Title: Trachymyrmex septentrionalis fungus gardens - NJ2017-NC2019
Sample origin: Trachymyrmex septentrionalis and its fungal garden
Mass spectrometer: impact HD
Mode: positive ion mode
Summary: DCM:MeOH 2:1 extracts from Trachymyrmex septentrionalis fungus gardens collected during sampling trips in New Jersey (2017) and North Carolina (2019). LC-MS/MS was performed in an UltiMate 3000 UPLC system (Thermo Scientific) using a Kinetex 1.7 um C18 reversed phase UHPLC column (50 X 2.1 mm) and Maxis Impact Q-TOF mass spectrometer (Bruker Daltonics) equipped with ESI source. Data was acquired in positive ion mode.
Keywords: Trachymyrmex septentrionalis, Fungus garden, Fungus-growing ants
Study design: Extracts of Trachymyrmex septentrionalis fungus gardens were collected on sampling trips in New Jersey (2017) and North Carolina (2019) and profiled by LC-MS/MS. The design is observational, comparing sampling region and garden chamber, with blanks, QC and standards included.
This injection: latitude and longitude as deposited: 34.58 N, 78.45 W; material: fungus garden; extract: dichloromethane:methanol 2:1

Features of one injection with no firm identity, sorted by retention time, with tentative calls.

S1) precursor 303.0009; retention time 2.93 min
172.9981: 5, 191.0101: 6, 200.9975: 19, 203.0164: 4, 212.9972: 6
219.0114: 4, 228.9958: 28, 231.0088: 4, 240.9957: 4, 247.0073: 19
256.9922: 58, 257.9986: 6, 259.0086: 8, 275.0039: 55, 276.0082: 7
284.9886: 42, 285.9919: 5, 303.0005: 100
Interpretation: Likely iron adduct ion: FeC13H13NO2S+. Confidence 0.78.

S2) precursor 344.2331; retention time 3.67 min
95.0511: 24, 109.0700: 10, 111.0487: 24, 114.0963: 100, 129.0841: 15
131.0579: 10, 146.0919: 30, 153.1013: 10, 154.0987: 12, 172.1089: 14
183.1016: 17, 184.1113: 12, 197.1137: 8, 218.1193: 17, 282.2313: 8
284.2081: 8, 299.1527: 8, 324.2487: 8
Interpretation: Fragments with one fitting formula: 146.0919 C5H12N3O2+. No confident formula. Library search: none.

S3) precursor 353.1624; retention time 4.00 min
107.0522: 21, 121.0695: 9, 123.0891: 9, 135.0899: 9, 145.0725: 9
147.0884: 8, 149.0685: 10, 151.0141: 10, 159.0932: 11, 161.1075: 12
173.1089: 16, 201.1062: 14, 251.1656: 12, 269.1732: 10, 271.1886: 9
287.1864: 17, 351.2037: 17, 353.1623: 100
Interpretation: Fragments with one fitting formula: 161.1075 C10H13N2+. No confident formula. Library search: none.

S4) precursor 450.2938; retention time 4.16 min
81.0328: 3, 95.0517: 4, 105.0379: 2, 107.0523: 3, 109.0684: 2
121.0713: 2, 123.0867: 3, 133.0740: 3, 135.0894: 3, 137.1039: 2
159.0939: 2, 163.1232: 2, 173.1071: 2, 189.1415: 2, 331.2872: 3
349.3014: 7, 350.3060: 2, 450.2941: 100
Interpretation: Fragments with one fitting formula: 173.1071 C11H13N2+, 163.1232 C10H15N2+. No confident formula. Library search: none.

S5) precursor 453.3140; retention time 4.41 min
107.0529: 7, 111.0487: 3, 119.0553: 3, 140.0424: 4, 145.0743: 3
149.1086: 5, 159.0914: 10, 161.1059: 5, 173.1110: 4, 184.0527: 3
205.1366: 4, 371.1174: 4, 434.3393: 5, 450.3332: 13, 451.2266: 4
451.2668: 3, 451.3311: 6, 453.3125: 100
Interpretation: Fragments with one fitting formula: 159.0914 C10H11N2+. No confident formula. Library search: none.

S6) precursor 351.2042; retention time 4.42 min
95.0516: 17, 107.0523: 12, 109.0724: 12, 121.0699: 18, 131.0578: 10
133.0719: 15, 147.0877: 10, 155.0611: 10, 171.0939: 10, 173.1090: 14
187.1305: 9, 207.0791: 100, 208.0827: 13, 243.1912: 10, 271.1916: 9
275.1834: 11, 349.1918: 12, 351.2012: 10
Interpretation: No confident formula. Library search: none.

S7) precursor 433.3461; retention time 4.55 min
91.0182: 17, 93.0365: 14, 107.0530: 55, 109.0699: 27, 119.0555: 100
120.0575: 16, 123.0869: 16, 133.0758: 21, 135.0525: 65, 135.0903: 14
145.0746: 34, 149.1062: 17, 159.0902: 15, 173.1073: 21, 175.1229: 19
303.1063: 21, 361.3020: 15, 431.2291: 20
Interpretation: Fragments with one fitting formula: 173.1073 C11H13N2+, 133.0758 C8H9N2+. No confident formula. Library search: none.

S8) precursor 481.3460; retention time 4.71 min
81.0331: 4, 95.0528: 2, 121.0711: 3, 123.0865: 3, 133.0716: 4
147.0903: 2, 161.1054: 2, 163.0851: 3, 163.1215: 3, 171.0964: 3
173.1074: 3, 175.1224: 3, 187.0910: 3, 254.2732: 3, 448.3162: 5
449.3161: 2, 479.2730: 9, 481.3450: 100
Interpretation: Fragments with one fitting formula: 173.1074 C11H13N2+, 81.0331 C5H5O+. No confident formula. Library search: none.

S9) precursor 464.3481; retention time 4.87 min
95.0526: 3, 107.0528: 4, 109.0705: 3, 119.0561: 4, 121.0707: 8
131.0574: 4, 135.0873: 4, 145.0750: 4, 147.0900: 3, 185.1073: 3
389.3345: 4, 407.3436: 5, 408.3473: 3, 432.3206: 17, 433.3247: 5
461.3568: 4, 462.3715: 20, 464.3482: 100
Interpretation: Mass differences fit CH4O to 432.3206. No confident formula. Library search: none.

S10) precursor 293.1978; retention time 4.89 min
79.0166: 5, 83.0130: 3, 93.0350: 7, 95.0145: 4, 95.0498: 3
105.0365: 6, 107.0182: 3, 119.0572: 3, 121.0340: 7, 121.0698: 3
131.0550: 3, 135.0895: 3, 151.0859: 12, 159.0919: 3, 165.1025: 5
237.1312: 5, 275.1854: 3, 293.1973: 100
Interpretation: Fragments with one fitting formula: 165.1025 C9H13N2O+, 159.0919 C10H11N2+, 83.0130 C4H3O2+. No confident formula. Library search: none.

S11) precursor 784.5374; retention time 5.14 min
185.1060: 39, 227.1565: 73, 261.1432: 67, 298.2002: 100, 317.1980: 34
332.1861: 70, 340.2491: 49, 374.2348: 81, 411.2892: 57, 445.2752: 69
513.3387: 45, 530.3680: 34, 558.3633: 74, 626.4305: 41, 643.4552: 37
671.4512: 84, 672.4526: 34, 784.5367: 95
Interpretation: No confident formula. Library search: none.

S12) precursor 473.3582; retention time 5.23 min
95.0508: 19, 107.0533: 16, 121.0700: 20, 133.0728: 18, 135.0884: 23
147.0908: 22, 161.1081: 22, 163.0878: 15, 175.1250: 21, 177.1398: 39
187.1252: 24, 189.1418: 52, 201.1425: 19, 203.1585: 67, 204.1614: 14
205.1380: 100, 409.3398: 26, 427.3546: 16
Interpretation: No confident formula. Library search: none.

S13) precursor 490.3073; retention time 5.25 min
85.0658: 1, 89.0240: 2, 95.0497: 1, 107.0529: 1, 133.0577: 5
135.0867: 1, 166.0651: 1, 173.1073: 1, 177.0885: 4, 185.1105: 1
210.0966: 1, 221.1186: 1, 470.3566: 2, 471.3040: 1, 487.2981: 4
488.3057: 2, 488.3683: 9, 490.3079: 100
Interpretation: Fragments with one fitting formula: 173.1073 C11H13N2+. No confident formula. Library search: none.

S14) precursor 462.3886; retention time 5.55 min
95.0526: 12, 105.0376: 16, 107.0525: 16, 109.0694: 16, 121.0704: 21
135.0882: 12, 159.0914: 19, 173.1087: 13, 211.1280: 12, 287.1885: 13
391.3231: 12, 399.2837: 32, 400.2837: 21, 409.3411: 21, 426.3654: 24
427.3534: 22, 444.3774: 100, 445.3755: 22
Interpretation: Mass differences fit H2O to 444.3774, 2 H2O to 426.3654. Fragments with one fitting formula: 159.0914 C10H11N2+. No confident formula. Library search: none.

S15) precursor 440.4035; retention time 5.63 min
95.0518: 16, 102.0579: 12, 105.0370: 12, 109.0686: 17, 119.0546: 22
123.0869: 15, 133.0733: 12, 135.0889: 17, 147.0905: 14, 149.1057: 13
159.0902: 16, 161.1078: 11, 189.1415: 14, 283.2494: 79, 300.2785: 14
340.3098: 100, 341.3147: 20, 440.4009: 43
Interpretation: Fragments with one fitting formula: 161.1078 C10H13N2+. No confident formula. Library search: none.
